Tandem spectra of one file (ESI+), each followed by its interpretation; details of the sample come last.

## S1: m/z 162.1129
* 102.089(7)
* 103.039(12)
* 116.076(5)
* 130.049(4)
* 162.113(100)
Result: The ion is C7H16NO3+. Eluted at 0.5 min.

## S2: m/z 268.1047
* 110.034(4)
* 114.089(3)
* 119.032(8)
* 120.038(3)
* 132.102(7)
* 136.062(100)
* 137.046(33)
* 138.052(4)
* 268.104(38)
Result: [M+H]+ of C10H13N5O4, probably Adenosine, Nc1ncnc2c1ncn2C1OC(CO)C(O)C1O. Likely class: Purine nucleosides. (p = 0.83). Eluted at 0.5 min.
Assigned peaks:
  136.062 = C5H6N5+ protonated adenine
  137.046 = C5H5N4O+
  268.104 = C10H14N5O4+ precursor
Ranked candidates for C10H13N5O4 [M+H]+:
  Adenosine, Nc1ncnc2c1ncn2C1OC(CO)C(O)C1O, p=0.83
  none of these, p=0.17

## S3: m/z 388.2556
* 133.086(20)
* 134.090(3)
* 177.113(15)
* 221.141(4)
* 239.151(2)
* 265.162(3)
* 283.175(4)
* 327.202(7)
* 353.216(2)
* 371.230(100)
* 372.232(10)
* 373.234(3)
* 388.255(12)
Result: [M+NH4]+ of C16H34O9, probably Octaethylene glycol, OCCOCCOCCOCCOCCOCCOCCOCCO. Likely class: Organooxygen compounds. (p = 0.89). Eluted at 3.9 min.
Assigned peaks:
  133.086 = C6H13O3+
  177.113 = C8H17O4+
  327.202 = C14H31O8+
  371.230 = C16H35O9+
  388.255 = C16H38NO9+ precursor
Ranked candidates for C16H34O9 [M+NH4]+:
  Octaethylene glycol, OCCOCCOCCOCCOCCOCCOCCOCCO, p=0.89
  none of these, p=0.11

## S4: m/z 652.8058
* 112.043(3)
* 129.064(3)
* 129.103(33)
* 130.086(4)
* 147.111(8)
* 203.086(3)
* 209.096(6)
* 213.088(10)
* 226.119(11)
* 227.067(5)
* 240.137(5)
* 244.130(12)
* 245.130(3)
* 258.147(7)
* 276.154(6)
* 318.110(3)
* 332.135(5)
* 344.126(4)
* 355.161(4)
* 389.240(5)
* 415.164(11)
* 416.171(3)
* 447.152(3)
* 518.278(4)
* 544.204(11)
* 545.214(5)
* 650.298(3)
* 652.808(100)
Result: By mass alone: 147.111 C6H15N2O2+. Eluted at 3.9 min.

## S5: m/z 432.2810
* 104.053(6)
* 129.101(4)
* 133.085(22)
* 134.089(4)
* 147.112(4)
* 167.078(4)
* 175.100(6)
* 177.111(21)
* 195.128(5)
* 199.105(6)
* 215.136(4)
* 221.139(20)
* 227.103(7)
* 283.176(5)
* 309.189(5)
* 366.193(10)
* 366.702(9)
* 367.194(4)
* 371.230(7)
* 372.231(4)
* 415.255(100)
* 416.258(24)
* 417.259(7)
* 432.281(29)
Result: [M+NH4]+ of C18H38O10, probably Nonaethylene glycol, OCCOCCOCCOCCOCCOCCOCCOCCOCCO. Likely class: Organooxygen compounds. (p = 0.82). Eluted at 4.0 min.
Assigned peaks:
  133.085 = C6H13O3+
  177.111 = C8H17O4+
  221.139 = C10H21O5+
  283.176 = C12H27O7+
  371.230 = C16H35O9+
  415.255 = C18H39O10+
  432.281 = C18H42NO10+ precursor
Ranked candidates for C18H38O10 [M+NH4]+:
  Nonaethylene glycol, OCCOCCOCCOCCOCCOCCOCCOCCOCCO, p=0.82
  none of these, p=0.18

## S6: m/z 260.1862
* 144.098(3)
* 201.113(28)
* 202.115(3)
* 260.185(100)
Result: Tentative composition C13H26NO4+. This scan alone may not settle the call. (p = 0.86). Eluted at 4.3 min.
Assigned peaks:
  201.113 = C10H17O4+
  260.185 = C13H26NO4+ precursor

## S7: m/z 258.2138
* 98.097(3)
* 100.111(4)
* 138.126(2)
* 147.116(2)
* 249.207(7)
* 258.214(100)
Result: By mass alone: 100.111 C6H14N+. Eluted at 4.4 min.

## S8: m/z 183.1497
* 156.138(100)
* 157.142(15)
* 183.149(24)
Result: The ion is C10H19N2O+. (p = 0.97). Eluted at 4.8 min.
Assigned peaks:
  156.138 = C9H18NO+
  183.149 = C10H19N2O+ precursor

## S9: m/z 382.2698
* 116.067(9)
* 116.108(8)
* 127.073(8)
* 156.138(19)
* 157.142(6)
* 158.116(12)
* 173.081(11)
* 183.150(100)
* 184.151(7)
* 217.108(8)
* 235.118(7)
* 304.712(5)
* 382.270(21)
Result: Formula candidates: C20H36N3O4+ (score 0.42, explains 69%). Eluted at 4.9 min.

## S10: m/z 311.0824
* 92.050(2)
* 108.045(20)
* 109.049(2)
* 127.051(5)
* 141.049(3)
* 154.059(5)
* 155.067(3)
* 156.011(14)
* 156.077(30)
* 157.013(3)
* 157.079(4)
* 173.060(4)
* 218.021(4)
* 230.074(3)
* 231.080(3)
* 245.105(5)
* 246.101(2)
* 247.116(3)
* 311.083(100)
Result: [M+H]+ of C12H14N4O4S, probably Sulfadimethoxine, COc1cc(NS(=O)(=O)c2ccc(N)cc2)nc(OC)n1. Likely class: Benzene and substituted derivatives. (p = 0.77). Eluted at 5.1 min.
Assigned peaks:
  92.050 = C6H6N+
  108.045 = C6H6NO+
  127.051 = C5H7N2O2+
  141.049 = C6H9N2S+
  156.011 = C6H6NO2S+
  156.077 = C6H10N3O2+
  245.105 = C12H13N4O2+
  311.083 = C12H15N4O4S+ precursor
Ranked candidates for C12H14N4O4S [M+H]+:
  Sulfadimethoxine, COc1cc(NS(=O)(=O)c2ccc(N)cc2)nc(OC)n1, p=0.77
  sulphamoprine, COc1cc(OC)nc(NS(=O)(=O)c2ccc(N)cc2)n1, p=0.09
  Sulfadoxine, COc1ncnc(NS(=O)(=O)c2ccc(N)cc2)c1OC, p=0.05
  none of these, p=0.09

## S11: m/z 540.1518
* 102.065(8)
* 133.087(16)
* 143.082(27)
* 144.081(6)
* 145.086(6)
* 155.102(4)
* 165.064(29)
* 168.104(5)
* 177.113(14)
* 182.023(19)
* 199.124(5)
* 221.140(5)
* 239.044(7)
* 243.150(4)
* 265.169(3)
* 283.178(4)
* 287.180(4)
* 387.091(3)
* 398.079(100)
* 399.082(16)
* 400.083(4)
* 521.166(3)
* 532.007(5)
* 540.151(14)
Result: Likely piperacillin, CCN1CCN(C(=O)NC(C(=O)NC2C(=O)N3C2SC(C)(C)C3C(=O)O)c2ccccc2)C(=O)C1=O or a close isomer (C23H27N5O7S, [M+Na]+). Likely class: Carboxylic acids and derivatives. (p = 0.83). Eluted at 5.3 min.
Assigned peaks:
  102.065 = C3H8N3O+
  133.087 = C6H13O3+
  144.081 = C10H10N+
  168.104 = C9H14NO2+
  540.151 = C23H27N5NaO7S+ precursor
Ranked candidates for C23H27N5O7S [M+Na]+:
  piperacillin, CCN1CCN(C(=O)NC(C(=O)NC2C(=O)N3C2SC(C)(C)C3C(=O)O)c2ccccc2)C(=O)C1=O, p=0.83
  none of these, p=0.17

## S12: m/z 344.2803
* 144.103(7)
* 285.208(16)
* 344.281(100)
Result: Tentative composition C19H38NO4+. Likely class: Fatty Acyls. This scan alone may not settle the call. (p = 0.90). Eluted at 7.0 min.
Assigned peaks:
  144.103 = C7H14NO2+
  285.208 = C16H29O4+
  344.281 = C19H38NO4+ precursor

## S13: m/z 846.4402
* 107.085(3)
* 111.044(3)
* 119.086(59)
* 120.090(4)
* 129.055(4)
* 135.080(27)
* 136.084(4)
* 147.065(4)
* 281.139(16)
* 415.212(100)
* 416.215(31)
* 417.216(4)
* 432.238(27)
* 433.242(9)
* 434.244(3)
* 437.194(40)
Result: Tentative composition C48H64NO12+. Another ion of the same compound would help confirm this. (p = 0.66). Eluted at 7.2 min.
Assigned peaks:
  119.086 = C9H11+
  135.080 = C9H11O+
  281.139 = C15H21O5+
  415.212 = C24H31O6+
  432.238 = C24H34NO6+

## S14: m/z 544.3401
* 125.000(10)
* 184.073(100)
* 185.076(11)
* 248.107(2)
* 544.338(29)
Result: Tentatively the lipid LPC 20:4 (C28H50NO7P, [M+H]+). (p = 0.52). Eluted at 7.7 min.

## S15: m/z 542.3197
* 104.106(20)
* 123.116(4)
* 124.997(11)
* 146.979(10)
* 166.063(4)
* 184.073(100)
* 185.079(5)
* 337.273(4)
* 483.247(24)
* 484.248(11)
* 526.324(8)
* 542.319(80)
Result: Tentative composition C26H50NNaO7P+. Likely class: Glycerophospholipids. (p = 0.87). Eluted at 7.7 min.
Assigned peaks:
  104.106 = C5H14NO+
  483.247 = C23H41NaO7P+
  542.319 = C26H50NNaO7P+ precursor

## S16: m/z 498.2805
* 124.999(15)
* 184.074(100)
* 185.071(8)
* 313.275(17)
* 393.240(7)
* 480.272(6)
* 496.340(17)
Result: Tentatively the lipid LPS 16:0 (C22H44NO9P, [M+H]+). (p = 0.65). Eluted at 7.8 min.
Assigned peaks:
  313.275 = C19H37O3+
  393.240 = C19H38O6P+
  480.272 = C22H43NO8P+

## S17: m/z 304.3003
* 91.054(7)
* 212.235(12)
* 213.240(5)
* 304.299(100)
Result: The ion is C21H38N+. This scan alone may not settle the call. Eluted at 8.0 min.

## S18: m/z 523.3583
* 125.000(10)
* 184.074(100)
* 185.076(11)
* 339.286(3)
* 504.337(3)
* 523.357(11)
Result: The ion is C26H53NO7P+. Likely class: Glycerophospholipids. The selected precursor is its M+1 isotope peak. (p = 0.96). Eluted at 8.0 min.

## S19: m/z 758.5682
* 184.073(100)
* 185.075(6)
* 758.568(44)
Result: Probably PC 34:2, C42H80NO8P, as [M+H]+. (p = 0.70). Eluted at 8.1 min.

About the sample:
Organism or sample type: Homo sapiens
Mass spectrometer: maXis
Study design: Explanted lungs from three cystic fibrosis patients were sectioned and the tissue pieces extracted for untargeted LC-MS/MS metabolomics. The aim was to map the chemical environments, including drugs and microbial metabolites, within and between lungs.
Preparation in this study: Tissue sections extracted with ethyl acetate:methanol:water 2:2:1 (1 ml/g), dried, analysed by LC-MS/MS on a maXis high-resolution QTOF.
This injection: material: lung tissue; extract: ethyl acetate:methanol:water 2:2:1; clinical group: cystic fibrosis
Dataset: Cystic Fibrosis Human lung tissue
